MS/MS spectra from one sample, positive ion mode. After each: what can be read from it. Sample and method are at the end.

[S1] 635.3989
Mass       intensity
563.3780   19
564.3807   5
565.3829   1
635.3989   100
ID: C30H60NaO12+; most likely C30H60O12 as [M+Na]+. No structure assigned. This ion alone may not settle the call. Observed at 351 s.

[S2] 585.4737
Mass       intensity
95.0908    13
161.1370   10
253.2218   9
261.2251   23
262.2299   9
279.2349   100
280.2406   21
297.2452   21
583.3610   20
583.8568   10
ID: Ion formula probably C34H65O7+. Observed at 450 s.
Peaks:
  261.2251 C18H29O+
  279.2349 C18H31O2+
  297.2452 C18H33O3+

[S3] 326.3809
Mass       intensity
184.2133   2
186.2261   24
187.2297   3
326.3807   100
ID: Composition C22H48N+; not identified further. This scan alone may not settle the call. Observed at 456 s.

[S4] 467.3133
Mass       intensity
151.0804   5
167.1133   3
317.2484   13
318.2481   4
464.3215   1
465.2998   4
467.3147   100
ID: Ion formula probably C28H44NaO4+. This scan alone may not settle the call. Observed at 434 s.

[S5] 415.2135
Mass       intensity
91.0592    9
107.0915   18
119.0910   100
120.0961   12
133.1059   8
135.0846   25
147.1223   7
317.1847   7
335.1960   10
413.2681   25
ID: C24H31O6+; most likely C24H30O6 as [M+H]+. No structure assigned. Observed at 359 s.

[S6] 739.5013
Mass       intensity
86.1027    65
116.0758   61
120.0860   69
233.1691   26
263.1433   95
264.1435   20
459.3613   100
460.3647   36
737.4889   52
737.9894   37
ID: C42H67N4O7+; most likely C42H66N4O7 as [M+H]+. No structure assigned. Class: Carboxylic acids and derivatives. This scan alone may not settle the call. Observed at 472 s.

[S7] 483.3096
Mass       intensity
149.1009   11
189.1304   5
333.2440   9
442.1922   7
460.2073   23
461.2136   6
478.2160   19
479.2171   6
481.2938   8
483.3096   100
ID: Not annotated. Observed at 361 s.

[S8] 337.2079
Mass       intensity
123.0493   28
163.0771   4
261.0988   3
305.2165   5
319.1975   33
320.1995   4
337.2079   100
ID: Mass differences fit H2O to 319.1975. Tentative formulas, best first: C15H34N2O2PS+, score 0.13. Observed at 412 s.

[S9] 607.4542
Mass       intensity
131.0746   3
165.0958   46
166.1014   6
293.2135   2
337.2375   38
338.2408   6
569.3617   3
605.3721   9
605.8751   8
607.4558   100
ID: Ion formula probably C34H64NaO7+. This scan alone may not settle the call. Observed at 451 s.

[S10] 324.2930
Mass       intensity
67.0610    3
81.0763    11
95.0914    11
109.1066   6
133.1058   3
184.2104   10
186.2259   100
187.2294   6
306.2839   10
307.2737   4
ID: Composition C20H38NO2+; not identified further. Much of the strong signal is not assigned to this ion. Observed at 440 s.

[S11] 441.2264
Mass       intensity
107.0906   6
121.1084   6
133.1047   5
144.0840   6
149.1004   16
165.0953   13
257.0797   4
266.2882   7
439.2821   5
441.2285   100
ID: Ion formula probably C24H34NaO6+. This scan alone may not settle the call. Observed at 419 s.

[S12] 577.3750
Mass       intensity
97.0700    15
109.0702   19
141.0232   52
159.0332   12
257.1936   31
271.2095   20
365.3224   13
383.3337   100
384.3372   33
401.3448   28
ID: C33H53O8+; most likely C33H52O8 as [M+H]+. No structure assigned. Class: Steroids and steroid derivatives. Observed at 393 s.
Peaks:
  257.1936 C18H25O+
  271.2095 C19H27O+
  365.3224 C27H41+
  383.3337 C27H43O+
  401.3448 C27H45O2+

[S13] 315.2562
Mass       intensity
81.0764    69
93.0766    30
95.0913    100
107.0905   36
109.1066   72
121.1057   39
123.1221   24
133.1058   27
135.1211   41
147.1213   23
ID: C18H35O4+; most likely C18H34O4 as [M+H]+. No structure assigned. Much of the strong signal is not assigned to this ion. Observed at 348 s.

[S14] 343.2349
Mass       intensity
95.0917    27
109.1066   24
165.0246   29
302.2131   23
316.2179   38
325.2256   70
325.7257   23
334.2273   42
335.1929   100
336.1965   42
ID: Mass differences fit H2O to 325.2256. Observed at 374 s.

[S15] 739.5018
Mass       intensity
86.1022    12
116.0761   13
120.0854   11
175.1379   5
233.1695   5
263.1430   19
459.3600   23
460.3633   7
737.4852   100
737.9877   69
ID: Ion formula probably C42H67N4O7+. This scan alone may not settle the call. Observed at 475 s.

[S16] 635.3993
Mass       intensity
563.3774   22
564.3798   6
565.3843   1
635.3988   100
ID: C30H60NaO12+; most likely C30H60O12 as [M+Na]+. No structure assigned. This ion alone may not settle the call. Observed at 349 s.

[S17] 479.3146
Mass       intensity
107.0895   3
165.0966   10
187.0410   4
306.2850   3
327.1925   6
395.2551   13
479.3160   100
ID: C29H44NaO4+; most likely C29H44O4 as [M+Na]+. No structure assigned. Observed at 459 s.
Peaks:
  187.0410 C11H7O3+
  327.1925 C19H28NaO3+
  395.2551 C24H36NaO3+ (C5H8O lost)
  479.3160 C29H44NaO4+ (precursor)
Candidates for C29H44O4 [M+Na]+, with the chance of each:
  CC(C)=CC(O)C(O)C(C)=CCCC(C)=CCCC1(C)CCc2c(C)c(O)c(C)c(C)c2O1 (in silico), p=8%
  CC(=CCCC(C)=CCCC1(C)CCc2c(C)c(O)c(C)c(C)c2O1)CCC=C(CO)CO, p=4%
  other, p=88%

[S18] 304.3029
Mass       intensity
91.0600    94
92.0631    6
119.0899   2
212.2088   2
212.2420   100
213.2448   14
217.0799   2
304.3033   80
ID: Ion formula probably C21H38N+. This scan alone may not settle the call. Much of the strong signal is not assigned to this ion. Observed at 385 s.

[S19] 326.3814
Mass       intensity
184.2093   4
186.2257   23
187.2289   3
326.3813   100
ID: Composition C22H48N+; not identified further. This scan alone may not settle the call. Observed at 454 s.

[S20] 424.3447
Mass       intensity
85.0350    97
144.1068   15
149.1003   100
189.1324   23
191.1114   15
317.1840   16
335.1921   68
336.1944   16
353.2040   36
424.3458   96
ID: Ion formula probably C25H46NO4+. This scan alone may not settle the call. Much of the strong signal is not assigned to this ion. Observed at 403 s.

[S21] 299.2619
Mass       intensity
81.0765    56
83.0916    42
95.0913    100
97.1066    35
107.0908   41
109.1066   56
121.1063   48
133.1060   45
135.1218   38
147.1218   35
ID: Composition C18H35O3+; not identified further. This ion alone may not settle the call. Much of the strong signal is not assigned to this ion. Observed at 408 s.

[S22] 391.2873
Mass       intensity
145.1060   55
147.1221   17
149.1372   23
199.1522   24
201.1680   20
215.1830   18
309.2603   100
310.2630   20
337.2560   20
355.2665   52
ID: Composition C24H39O4+; not identified further. This scan alone may not settle the call. Much of the strong signal is not assigned to this ion. Observed at 352 s.

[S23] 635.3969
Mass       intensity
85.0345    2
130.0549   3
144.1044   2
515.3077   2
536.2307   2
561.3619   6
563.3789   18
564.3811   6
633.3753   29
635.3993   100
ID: Ion formula probably C30H60NaO12+. This ion alone may not settle the call. Observed at 358 s.

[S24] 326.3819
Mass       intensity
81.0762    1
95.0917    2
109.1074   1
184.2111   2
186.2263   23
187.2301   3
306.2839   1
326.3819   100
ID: Ion formula probably C22H48N+. This scan alone may not settle the call. Observed at 444 s.

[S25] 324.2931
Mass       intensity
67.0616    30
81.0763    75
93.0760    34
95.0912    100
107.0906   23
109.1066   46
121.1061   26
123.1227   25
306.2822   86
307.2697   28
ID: Composition C20H38NO2+; not identified further. This scan alone may not settle the call. Much of the strong signal is not assigned to this ion. Observed at 437 s.

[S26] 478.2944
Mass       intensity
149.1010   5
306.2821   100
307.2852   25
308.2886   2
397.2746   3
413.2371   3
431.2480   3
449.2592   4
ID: [M+H]+ of C23H44NO7P; a weak lead is GP-NAE 18:2, CCCCCC=CCC=CCCCCCCCC(=O)NCCOP(=O)(O)OCC(O)CO or something close to it. Class: Glycerophospholipids. Observed at 375 s.
Peaks:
  306.2821 C20H36NO+
Candidates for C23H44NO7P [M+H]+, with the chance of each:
  GP-NAE 18:2, CCCCCC=CCC=CCCCCCCCC(=O)NCCOP(=O)(O)OCC(O)CO, p=53%
  other, p=47%

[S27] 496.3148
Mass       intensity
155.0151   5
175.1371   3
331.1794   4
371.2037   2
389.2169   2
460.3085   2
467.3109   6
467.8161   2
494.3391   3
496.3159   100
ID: Ion formula probably C24H48O8P+. The selected precursor is its M+1 isotope peak. Observed at 433 s.

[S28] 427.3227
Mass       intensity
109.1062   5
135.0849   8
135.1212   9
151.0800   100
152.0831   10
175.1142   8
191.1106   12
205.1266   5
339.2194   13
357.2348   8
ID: Ion formula probably C28H43O3+. Much of the strong signal is not assigned to this ion. Observed at 434 s.

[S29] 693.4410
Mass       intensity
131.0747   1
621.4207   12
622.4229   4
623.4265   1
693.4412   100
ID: C33H66NaO13+; most likely C33H66O13 as [M+Na]+. No structure assigned. This ion alone may not settle the call. Observed at 364 s.

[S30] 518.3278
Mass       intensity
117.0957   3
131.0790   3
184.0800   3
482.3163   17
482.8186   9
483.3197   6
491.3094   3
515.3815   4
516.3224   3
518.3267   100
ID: Ion formula probably C26H49NO7P+. This scan alone may not settle the call. Observed at 425 s.

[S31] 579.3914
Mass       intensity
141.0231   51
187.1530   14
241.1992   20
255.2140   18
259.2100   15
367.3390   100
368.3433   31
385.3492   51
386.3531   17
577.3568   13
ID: Composition C33H55O8+; not identified further. Observed at 414 s.

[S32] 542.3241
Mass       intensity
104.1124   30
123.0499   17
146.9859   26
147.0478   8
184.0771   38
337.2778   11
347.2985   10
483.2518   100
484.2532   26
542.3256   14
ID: Ion formula probably C26H50NNaO7P+. Class: Glycerophospholipids. Observed at 390 s.
Peaks:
  146.9859 C4H4O4P+
  184.0771 C12H10NO+
  337.2778 C21H37O3+
  347.2985 C23H39O2+
  483.2518 C23H41NaO7P+ (C3H9N lost)
  542.3256 C26H50NNaO7P+ (precursor)

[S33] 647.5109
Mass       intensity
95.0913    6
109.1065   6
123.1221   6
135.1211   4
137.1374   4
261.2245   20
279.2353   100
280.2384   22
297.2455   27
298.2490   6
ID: Ion formula probably C36H71O9+. Observed at 377 s.
Peaks:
  261.2245 C18H29O+
  279.2353 C18H31O2+
  297.2455 C18H33O3+

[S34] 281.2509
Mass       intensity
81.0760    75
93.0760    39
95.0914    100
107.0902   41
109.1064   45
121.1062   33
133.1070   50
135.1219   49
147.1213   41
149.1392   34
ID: Composition C18H33O2+; not identified further. Much of the strong signal is not assigned to this ion. Observed at 406 s.

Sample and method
Organism or sample type: Mus musculus
Instrument: impact
Extract: 50% methanol
Time: day 24 post-infection
Infection phase: post
Method: LC-MS C18 positive ESI, maXis Impact
Health: healthy
Latitude and longitude as deposited: 32.84 N, 117.26 W
Material: feces
Treatment: uninfected control
Accession: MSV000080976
